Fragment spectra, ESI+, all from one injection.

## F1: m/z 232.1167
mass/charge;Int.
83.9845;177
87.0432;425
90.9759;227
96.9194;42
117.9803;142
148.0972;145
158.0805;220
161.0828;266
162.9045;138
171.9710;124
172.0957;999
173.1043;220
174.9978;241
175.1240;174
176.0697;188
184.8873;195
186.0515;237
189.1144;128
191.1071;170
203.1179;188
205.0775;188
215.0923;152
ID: Tentative composition C10H18NO5+. A better scan would help confirm this. Confidence 0.70. It comes off at 9.4 min.
Peaks:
  87.0432: C4H7O2+
  148.0972: C6H14NO3+ (C4H4O2 lost)
  158.0805: C7H12NO3+ (C3H6O2 lost)
  172.0957: C8H14NO3+ (C2H4O2 lost)
  215.0923: C10H15O5+ (NH3 lost)

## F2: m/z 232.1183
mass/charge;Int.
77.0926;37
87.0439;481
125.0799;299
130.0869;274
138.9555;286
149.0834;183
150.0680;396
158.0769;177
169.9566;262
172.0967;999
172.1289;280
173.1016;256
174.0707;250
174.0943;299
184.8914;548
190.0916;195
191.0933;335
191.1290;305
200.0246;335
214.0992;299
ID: Tentative composition C10H18NO5+. A better scan would help confirm this. It comes off at 9.3 min.

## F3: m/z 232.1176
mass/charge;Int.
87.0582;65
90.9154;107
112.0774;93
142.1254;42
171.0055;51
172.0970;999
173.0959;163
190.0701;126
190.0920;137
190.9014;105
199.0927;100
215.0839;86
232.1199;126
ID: Tentative composition C10H18NO5+. Another ion of the same compound would help confirm this. Confidence 0.76. It comes off at 9.7 min.
Peaks:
  172.0970: C8H14NO3+ (C2H4O2 lost)
  190.0701: C7H12NO5+ (C3H6 lost)
  232.1199: C10H18NO5+ (precursor)

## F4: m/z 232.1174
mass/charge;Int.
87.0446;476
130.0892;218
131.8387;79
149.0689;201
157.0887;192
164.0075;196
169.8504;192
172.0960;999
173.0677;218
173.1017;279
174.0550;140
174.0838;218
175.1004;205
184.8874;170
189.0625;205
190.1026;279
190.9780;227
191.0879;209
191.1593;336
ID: Tentative composition C10H18NO5+. A better scan would help confirm this. It comes off at 9.3 min.

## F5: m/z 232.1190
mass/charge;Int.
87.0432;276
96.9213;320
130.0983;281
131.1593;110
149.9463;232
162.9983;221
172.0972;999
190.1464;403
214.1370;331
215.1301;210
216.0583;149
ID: Tentative composition C10H18NO5+. Another ion of the same compound would help confirm this. It comes off at 9.8 min.

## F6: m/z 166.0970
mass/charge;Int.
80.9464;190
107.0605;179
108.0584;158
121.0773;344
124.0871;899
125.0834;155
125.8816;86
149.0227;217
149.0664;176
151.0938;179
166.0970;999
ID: Likely formula C8H11N3O ([M+H]+, ion C8H12N3O+). A better scan would help confirm this. Confidence 0.85. It comes off at 9.6 min.
Peaks:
  107.0605: C6H7N2+ (C2H5NO lost)
  121.0773: C7H9N2+ (CH3NO lost)
  124.0871: C6H10N3+ (C2H2O lost)
  166.0970: C8H12N3O+ (precursor)
Ranked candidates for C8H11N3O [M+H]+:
  6% N-(2,5-dimethylpyrimidin-4-yl)acetamide, CC(=O)Nc1nc(C)ncc1C (in silico)
  4% N-(4,6-dimethylpyrimidin-2-yl)acetamide, CC(=O)Nc1nc(C)cc(C)n1
  90% other

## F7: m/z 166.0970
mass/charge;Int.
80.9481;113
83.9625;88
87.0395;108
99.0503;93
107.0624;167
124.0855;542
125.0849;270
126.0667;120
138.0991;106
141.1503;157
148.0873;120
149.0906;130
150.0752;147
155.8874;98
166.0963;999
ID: Composition C8H12N3O+; not identified further. A better scan would help confirm this. It comes off at 9.9 min.

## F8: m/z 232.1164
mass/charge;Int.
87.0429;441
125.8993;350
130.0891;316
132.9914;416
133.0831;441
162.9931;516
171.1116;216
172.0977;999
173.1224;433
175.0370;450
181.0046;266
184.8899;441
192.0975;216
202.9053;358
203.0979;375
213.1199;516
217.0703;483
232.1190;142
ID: Tentative composition C10H18NO5+. Another ion of the same compound would help confirm this. Some main peaks are unassigned, so the spectrum may be mixed. It comes off at 9.9 min.

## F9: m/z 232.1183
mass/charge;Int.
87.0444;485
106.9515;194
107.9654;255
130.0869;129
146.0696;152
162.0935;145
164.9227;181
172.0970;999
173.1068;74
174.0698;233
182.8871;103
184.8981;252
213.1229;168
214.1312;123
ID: Tentative composition C10H18NO5+. A better scan would help confirm this. It comes off at 9.6 min.

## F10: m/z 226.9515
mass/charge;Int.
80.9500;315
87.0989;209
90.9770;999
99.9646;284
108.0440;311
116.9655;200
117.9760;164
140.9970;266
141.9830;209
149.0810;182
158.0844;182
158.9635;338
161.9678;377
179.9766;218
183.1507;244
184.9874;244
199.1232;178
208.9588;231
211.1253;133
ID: Probably not a sample metabolite as such: salt cluster ion, C3H3O6Na4+. A better scan would help confirm this. Confidence 0.95. It comes off at 9.3 min.

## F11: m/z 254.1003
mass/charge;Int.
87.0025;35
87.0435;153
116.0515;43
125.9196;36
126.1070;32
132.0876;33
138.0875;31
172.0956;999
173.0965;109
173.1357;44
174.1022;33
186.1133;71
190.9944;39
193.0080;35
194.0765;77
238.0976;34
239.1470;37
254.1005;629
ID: Tentatively 2-[acetyl(2-acetyloxyethyl)amino]ethyl acetate, CC(=O)OCCN(CCOC(C)=O)C(C)=O (C10H17NO5, [M+Na]+). Class: Carboxylic acids and derivatives. A better scan would help confirm this. Confidence 0.55. It comes off at 9.3 min.
Peaks:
  87.0435: C4H7O2+
  186.1133: C9H16NO3+ (CHNaO2 lost)
  254.1005: C10H17NNaO5+ (precursor)
Ranked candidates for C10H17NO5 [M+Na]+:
  55% 2-[acetyl(2-acetyloxyethyl)amino]ethyl acetate, CC(=O)OCCN(CCOC(C)=O)C(C)=O
  45% other

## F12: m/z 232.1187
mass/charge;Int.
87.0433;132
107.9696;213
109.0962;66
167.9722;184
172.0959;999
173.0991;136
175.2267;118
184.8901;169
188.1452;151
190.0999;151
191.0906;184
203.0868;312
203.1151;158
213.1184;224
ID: Tentative composition C10H18NO5+. Another ion of the same compound would help confirm this. It comes off at 9.8 min.

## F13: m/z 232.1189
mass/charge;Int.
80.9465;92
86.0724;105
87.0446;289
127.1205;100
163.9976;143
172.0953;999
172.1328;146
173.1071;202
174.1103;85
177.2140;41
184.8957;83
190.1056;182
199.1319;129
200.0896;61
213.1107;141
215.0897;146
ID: Tentative composition C10H18NO5+. Another ion of the same compound would help confirm this. Confidence 0.64. It comes off at 9.7 min.
Peaks:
  87.0446: C4H7O2+
  172.0953: C8H14NO3+ (C2H4O2 lost)
  190.1056: C8H16NO4+ (C2H2O lost)
  215.0897: C10H15O5+ (NH3 lost)

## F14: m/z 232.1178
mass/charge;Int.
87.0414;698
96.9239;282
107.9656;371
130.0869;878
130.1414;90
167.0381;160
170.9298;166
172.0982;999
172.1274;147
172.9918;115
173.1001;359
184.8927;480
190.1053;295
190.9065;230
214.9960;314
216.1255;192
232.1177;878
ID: Tentative composition C10H18NO5+. A better scan would help confirm this. It comes off at 9.4 min.

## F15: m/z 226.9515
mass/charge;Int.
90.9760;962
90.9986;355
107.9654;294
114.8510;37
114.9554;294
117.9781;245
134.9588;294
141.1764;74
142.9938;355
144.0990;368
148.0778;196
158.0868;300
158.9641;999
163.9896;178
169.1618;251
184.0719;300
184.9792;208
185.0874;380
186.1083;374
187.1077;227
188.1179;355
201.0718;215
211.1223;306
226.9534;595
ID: Probably not a sample metabolite as such: salt cluster ion, C3HO4F3Na3+. A better scan would help confirm this. Confidence 0.95. It comes off at 9.5 min.

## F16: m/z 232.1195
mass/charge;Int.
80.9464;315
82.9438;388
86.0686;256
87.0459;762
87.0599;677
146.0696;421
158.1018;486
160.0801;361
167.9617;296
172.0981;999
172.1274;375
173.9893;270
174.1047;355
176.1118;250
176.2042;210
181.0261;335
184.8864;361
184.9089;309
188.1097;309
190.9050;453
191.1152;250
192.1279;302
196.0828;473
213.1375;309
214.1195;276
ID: Tentative composition C10H18NO5+. A better scan would help confirm this. Some main peaks are unassigned, so the spectrum may be mixed. It comes off at 9.5 min.

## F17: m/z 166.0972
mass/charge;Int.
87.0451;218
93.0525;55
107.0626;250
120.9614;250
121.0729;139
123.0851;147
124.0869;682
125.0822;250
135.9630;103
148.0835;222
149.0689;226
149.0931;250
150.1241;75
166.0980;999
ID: Tentative composition C8H12N3O+. It comes off at 9.6 min.

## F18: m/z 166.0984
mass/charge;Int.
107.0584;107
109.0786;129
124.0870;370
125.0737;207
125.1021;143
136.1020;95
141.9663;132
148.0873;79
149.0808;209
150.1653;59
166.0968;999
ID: Composition C8H12N3O+; not identified further. A better scan would help confirm this. It comes off at 9.6 min.

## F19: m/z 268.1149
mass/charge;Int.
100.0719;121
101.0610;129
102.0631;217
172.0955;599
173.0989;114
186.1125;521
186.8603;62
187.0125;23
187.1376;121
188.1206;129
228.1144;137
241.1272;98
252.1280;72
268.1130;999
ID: Likely formula C11H19NO5 ([M+Na]+, ion C11H19NNaO5+). A better scan would help confirm this. Confidence 0.88. It comes off at 9.4 min.
Peaks:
  101.0610: C5H9O2+
  186.1125: C9H16NO3+ (C2H3NaO2 lost)
  268.1130: C11H19NNaO5+ (precursor)
Ranked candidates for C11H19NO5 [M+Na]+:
  9% CCC(=O)OCCN(CCOC(C)=O)C(C)=O (in silico)
  8% 2-[formyl(2-propanoyloxyethyl)amino]ethyl propanoate, CCC(=O)OCCN(C=O)CCOC(=O)CC
  83% other

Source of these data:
Organism or sample type: Homo sapiens
Instrument: maXis
Sample: method: C18 positive ESI, maXis Q-TOF; treatment: personal products before study; clinical group: healthy; material: skin swab, Face; time: week 0
Title: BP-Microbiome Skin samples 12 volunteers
